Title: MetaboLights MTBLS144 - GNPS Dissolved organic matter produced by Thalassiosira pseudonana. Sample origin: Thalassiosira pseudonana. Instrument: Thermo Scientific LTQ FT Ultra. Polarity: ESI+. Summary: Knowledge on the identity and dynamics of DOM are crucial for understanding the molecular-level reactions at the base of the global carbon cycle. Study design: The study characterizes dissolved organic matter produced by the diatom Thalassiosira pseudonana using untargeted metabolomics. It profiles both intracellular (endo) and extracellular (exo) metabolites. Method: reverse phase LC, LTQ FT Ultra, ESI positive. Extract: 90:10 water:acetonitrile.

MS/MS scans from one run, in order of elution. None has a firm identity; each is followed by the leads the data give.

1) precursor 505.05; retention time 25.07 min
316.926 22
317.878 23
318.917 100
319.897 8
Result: Likely inorganic or metal-containing ion.

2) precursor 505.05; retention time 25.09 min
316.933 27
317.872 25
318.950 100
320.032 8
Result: Likely inorganic or metal-containing ion.

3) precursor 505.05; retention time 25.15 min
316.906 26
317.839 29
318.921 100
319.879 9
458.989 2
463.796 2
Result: Likely inorganic or metal-containing ion.

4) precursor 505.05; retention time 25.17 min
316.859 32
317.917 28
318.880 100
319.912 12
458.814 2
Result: Likely inorganic or metal-containing ion.

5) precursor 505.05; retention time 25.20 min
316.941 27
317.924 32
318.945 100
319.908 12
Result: Likely inorganic or metal-containing ion.

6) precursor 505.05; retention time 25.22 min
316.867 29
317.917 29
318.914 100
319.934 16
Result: Likely inorganic or metal-containing ion.

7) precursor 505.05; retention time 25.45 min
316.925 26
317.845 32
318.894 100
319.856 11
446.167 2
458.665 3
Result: Likely inorganic or metal-containing ion.

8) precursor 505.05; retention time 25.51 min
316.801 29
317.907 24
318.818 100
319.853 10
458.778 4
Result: Likely inorganic or metal-containing ion.
